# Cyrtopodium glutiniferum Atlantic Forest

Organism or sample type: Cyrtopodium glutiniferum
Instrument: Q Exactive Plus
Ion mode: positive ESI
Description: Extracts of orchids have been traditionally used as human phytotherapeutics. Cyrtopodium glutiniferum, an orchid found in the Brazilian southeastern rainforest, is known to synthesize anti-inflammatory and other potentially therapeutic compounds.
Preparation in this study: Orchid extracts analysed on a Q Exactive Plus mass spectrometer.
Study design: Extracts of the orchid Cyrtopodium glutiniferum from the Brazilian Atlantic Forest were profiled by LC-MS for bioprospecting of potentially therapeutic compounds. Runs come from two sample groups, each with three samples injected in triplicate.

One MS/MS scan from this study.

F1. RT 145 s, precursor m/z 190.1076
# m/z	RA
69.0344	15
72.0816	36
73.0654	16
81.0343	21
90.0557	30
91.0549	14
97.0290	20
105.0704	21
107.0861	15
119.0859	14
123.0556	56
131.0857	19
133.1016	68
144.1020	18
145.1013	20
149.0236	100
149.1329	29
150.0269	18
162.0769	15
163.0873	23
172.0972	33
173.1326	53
Best ion formula, uncertain: C8H16NO4+. Much of the strong signal is not assigned to this ion.
